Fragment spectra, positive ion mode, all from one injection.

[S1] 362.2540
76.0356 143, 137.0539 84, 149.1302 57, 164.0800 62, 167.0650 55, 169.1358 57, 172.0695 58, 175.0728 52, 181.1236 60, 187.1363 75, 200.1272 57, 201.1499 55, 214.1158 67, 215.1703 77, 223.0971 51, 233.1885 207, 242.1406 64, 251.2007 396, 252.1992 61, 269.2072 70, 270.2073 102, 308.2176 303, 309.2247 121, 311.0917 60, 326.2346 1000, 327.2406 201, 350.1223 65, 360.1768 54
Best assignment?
Likely formula C18H35NO6 ([M+H]+, ion C18H36NO6+). This scan alone may not settle the call. Estimated probability 0.93. RT 172 s.
Peaks:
  m/z 326.2346 C18H32NO4+ (2 H2O lost)
  m/z 309.2247 C15H33O6+ (C3H3N lost)
  m/z 270.2073 C15H28NO3+ (C3H8O3 lost)
  m/z 269.2072 C16H29O3+ (C2H7NO3 lost)
  m/z 251.2007 C16H27O2+
  m/z 233.1885 C16H25O+
  m/z 200.1272 C10H18NO3+
  m/z 175.0728 C11H11O2+
  m/z 149.1302 C11H17+
Possible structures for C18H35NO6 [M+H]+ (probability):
  O=C(O)CNC(=O)CCCCCCCC(O)C(O)CCCCCCO (in silico) (15%)
  not listed (85%)

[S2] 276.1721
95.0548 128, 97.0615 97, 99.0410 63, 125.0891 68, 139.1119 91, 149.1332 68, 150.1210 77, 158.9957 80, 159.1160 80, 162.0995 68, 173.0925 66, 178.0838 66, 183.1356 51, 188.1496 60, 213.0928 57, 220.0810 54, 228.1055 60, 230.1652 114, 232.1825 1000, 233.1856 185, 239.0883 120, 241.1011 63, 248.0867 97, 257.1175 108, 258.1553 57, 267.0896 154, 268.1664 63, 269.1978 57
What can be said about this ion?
Ion formula C15H22N3O2+; adduct and structure open. This scan alone may not settle the call. RT 174 s.

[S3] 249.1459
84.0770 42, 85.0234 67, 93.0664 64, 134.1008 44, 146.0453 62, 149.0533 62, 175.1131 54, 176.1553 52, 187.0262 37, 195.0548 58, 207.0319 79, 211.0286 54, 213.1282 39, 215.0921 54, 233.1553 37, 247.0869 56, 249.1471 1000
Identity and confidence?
Tentative composition C13H22NaO3+. This ion alone may not settle the call. RT 181 s.

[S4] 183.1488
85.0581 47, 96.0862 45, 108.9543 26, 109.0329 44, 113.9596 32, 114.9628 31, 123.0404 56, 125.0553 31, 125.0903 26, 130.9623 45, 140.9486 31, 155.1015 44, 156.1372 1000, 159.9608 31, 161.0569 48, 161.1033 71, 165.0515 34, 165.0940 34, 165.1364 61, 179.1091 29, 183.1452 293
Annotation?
Likely formula C10H18N2O ([M+H]+, ion C10H19N2O+). Estimated probability 0.84. RT 179 s.
Peaks:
  m/z 165.1364 C10H17N2+ (H2O lost)
  m/z 156.1372 C9H18NO+ (HCN lost)

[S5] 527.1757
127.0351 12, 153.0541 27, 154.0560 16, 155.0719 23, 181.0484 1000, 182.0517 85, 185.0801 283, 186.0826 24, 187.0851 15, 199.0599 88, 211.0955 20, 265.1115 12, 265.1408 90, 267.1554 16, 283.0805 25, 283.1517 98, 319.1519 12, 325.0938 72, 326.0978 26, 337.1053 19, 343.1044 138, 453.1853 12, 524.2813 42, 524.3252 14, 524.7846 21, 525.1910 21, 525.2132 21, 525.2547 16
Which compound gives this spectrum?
[M+H]+ of C24H30O13; a weak lead is COc1cc(C(=O)OCC2OC(Oc3cc(OC)c(OC)c(OC)c3)C(O)C(O)C2O)cc(OC)c1O or something close to it. Likely class: Tannins. Estimated probability 0.53. RT 172 s.
Peaks:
  m/z 343.1044 C15H19O9+
  m/z 325.0938 C15H17O8+
  m/z 283.1517 C15H23O5+
  m/z 265.1408 C15H21O4+
  m/z 199.0599 C9H11O5+
  m/z 185.0801 C9H13O4+
  m/z 181.0484 C9H9O4+
Possible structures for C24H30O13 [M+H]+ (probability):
  COc1cc(C(=O)OCC2OC(Oc3cc(OC)c(OC)c(OC)c3)C(O)C(O)C2O)cc(OC)c1O (12%)
  COc1cc(OC)c(OC2OC(COC(=O)c3cc(OC)c(O)c(OC)c3)C(O)C(O)C2O)c(OC)c1 (in silico) (4%)
  not listed (84%)

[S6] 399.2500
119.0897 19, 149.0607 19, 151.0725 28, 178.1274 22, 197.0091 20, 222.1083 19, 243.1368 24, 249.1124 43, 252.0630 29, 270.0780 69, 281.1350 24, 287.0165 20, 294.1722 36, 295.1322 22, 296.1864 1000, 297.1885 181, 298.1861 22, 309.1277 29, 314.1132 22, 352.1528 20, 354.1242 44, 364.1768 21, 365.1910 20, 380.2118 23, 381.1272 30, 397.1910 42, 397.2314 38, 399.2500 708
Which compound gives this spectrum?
Formula: undetermined. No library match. RT 178 s.

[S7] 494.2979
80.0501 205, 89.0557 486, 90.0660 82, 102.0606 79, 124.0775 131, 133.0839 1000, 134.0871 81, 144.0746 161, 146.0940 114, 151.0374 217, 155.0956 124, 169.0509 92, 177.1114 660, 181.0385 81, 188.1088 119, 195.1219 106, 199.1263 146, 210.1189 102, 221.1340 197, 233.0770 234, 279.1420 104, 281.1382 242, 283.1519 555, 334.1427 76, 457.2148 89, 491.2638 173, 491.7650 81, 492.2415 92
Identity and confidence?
Small ions: 144.0746 C5H10N3O2+, 80.0501 C5H6N+. Formula: undetermined. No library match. RT 175 s.

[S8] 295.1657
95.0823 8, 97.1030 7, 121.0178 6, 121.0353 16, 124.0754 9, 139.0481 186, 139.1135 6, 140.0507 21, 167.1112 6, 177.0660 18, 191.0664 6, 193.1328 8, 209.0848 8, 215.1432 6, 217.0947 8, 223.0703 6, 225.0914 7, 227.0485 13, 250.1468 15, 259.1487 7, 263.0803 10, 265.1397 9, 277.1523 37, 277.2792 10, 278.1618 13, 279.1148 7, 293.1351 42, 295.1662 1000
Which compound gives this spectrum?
Likely formula C15H22N2O4 ([M+H]+, ion C15H23N2O4+). Estimated probability 0.83. RT 168 s.
Peaks:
  m/z 295.1662 C15H23N2O4+ precursor
  m/z 277.1523 C15H21N2O3+ (H2O lost)
  m/z 217.0947 C12H13N2O2+ (C3H10O2 lost)
  m/z 193.1328 C11H17N2O+
  m/z 177.0660 C9H9N2O2+
  m/z 139.0481 C6H7N2O2+
  m/z 124.0754 C7H10NO+

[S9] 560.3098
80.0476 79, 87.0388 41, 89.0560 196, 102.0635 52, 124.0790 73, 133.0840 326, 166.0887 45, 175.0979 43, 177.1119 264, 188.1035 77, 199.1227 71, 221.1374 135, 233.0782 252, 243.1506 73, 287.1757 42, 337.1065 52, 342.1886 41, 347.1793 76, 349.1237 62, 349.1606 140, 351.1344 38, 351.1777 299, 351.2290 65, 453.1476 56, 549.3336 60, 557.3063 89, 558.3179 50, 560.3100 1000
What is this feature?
Tentative composition C27H46NO11+. This ion alone may not settle the call. Estimated probability 0.72. RT 178 s.
Peaks:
  m/z 560.3100 C27H46NO11+ precursor
  m/z 351.2290 C24H31O2+
  m/z 351.1777 C19H27O6+
  m/z 342.1886 C17H28NO6+
  m/z 287.1757 C22H23+
  m/z 233.0782 C13H13O4+
  m/z 221.1374 C10H21O5+
  m/z 177.1119 C8H17O4+
  m/z 133.0840 C6H13O3+

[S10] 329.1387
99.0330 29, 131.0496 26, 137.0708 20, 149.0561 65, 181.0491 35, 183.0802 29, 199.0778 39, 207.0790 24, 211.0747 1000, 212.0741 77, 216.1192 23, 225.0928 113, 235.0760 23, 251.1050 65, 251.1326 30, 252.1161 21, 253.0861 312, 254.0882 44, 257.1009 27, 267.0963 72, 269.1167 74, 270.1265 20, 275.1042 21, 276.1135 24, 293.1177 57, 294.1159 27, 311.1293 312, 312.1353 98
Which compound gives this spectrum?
[M+H]+ of C19H20O5; a weak lead is O=C1CCc2ccc(O)c(c2)-c2cc(ccc2O)CC(O)C(O)C1 or something close to it. Estimated probability 0.50. RT 172 s.
Peaks:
  m/z 311.1293 C19H19O4+ (H2O lost)
  m/z 293.1177 C19H17O3+ (2 H2O lost)
  m/z 269.1167 C17H17O3+ (C2H4O2 lost)
  m/z 253.0861 C16H13O3+ (C3H8O2 lost)
  m/z 251.1050 C17H15O2+ (C2H6O3 lost)
  m/z 211.0747 C14H11O2+
Possible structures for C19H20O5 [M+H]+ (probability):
  O=C1CCc2ccc(O)c(c2)-c2cc(ccc2O)CC(O)C(O)C1 (34%)
  Casuarinondiol, O=C1CCC(O)Cc2ccc(O)c(c2)-c2cc(ccc2O)CC1O (5%)
  not listed (61%)

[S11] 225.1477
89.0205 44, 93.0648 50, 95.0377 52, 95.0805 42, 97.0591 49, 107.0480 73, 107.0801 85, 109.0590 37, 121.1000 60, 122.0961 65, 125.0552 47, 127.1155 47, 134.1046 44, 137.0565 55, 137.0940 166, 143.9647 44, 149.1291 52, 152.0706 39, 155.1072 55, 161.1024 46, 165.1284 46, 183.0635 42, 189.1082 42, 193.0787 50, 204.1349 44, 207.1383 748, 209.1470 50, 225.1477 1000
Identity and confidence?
Tentative composition C13H21O3+. Estimated probability 0.83. RT 173 s.
Peaks:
  m/z 225.1477 C13H21O3+ precursor
  m/z 207.1383 C13H19O2+ (H2O lost)
  m/z 165.1284 C11H17O+ (C2H4O2 lost)
  m/z 155.1072 C9H15O2+ (C4H6O lost)
  m/z 137.0940 C9H13O+ (C4H8O2 lost)
  m/z 121.1000 C9H13+
  m/z 107.0480 C7H7O+

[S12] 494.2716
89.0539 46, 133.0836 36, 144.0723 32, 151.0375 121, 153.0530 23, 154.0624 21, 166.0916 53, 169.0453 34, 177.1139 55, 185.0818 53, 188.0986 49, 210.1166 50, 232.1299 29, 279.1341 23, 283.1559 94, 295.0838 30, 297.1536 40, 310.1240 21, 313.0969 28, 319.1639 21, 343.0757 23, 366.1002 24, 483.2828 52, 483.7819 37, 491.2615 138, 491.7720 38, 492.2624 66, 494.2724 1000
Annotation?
Tentative composition C26H40NO8+. This ion alone may not settle the call. RT 174 s.

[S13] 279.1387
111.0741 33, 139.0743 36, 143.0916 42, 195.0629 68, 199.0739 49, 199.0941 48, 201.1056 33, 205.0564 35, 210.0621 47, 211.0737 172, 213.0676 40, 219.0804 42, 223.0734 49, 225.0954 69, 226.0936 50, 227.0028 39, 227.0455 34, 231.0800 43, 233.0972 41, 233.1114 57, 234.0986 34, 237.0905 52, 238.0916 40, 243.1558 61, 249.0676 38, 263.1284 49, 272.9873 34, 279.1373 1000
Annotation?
Tentative composition C19H19O2+. This scan alone may not settle the call. RT 171 s.

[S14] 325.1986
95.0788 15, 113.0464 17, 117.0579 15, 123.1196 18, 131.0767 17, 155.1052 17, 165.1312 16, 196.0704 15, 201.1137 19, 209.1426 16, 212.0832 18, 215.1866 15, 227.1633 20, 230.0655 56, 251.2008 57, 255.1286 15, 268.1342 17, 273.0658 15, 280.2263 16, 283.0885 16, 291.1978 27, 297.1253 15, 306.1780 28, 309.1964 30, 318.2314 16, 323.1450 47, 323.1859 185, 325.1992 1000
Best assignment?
Tentative composition C16H30NaO5+. This scan alone may not settle the call. RT 175 s.

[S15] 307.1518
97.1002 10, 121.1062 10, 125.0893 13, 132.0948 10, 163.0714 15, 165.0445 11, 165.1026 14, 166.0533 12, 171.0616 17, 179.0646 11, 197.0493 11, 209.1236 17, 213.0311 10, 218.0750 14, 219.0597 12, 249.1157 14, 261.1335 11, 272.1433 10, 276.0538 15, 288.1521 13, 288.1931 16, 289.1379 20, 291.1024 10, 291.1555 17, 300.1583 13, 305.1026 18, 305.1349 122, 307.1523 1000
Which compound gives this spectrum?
Tentative composition C15H24NaO5+. This scan alone may not settle the call. RT 170 s.

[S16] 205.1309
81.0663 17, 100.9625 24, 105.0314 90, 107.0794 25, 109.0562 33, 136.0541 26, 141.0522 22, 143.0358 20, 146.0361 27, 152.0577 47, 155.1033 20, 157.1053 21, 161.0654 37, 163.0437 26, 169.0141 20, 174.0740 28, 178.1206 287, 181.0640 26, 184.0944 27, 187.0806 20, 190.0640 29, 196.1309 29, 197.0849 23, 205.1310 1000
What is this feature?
Ion formula C10H18N2NaO+; adduct and structure open. This scan alone may not settle the call. Estimated probability 0.93. RT 179 s.
Peaks:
  m/z 205.1310 C10H18N2NaO+ precursor
  m/z 178.1206 C9H17NNaO+ (HCN lost)

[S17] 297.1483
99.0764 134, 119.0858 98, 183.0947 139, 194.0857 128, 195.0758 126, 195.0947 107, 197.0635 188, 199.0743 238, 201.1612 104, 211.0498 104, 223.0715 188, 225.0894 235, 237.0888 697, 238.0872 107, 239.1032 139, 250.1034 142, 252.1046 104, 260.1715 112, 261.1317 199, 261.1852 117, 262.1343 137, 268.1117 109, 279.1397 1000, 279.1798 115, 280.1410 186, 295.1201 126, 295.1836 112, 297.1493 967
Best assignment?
Likely formula C19H20O3 ([M+H]+, ion C19H21O3+). RT 173 s.

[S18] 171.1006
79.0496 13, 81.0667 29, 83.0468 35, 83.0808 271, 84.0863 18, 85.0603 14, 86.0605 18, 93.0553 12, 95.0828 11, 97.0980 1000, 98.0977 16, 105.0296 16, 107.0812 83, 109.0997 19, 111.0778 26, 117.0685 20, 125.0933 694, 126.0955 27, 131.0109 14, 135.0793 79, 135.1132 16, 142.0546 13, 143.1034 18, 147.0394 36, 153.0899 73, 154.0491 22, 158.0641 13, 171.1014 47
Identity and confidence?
Ion formula C9H15O3+; adduct and structure open. This scan alone may not settle the call. Some main peaks are unassigned, so the spectrum may be mixed. RT 169 s.

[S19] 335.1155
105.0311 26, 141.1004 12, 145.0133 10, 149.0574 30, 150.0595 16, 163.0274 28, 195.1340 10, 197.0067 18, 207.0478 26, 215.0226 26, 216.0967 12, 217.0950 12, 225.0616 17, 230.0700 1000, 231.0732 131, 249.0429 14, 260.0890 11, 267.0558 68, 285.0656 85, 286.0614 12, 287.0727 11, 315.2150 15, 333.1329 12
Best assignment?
Formula candidates: C15H19N4O3S+, score 0.12. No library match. RT 178 s.

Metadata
Organism or sample type: Homo sapiens
Acquired on: maXis
Sample metadata: clinical group: healthy; material: skin
Data set: DrugMetabolism
